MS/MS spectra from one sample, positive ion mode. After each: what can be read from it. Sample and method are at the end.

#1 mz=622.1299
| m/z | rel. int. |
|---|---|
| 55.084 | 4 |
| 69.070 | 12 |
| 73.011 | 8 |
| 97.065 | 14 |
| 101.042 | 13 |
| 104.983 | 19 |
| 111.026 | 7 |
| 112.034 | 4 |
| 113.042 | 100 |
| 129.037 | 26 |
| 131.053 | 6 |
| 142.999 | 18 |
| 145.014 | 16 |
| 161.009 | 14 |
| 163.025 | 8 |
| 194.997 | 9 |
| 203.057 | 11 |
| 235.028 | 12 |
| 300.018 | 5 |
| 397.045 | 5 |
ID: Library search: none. No formula scored well. Low-mass fragments fit 97.065 C6H9O+, 69.070 C5H9+. Retention time: 9.1 min.

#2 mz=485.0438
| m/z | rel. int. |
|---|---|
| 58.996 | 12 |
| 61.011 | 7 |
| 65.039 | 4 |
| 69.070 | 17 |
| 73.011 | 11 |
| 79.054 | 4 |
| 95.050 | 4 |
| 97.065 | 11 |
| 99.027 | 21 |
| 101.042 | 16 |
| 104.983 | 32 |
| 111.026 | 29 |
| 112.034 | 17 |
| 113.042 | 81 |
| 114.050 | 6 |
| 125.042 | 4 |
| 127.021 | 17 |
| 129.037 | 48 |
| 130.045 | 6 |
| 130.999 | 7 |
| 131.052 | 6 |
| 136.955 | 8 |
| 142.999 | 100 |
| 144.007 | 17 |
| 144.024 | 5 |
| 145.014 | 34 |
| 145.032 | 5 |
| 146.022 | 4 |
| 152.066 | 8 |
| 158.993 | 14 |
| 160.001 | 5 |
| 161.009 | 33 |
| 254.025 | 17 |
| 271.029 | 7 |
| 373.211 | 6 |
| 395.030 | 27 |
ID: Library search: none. Ranked ion formulas (unconfirmed): C17H17N4O9S2+ (score 0.09, explains 100%). Low-mass fragments fit 97.065 C6H9O+, 69.070 C5H9+. Retention time: 9.1 min.

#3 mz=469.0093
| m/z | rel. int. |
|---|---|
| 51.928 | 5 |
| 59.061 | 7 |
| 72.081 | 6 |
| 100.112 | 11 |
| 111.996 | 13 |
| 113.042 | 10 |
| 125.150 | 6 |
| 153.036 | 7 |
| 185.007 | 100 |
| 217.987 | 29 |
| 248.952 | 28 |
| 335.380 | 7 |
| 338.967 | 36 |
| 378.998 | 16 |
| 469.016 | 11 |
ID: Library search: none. No formula scored well. Low-mass fragments fit 100.112 C6H14N+, 72.081 C4H10N+. Retention time: 9.1 min.

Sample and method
Instrument: Q Exactive
Run details: extract: methanol-water 4:1; method: reverse phase C18, positive ESI, Q Exactive; material: Onions
Data set: Burger ingredients common human diet
Keywords: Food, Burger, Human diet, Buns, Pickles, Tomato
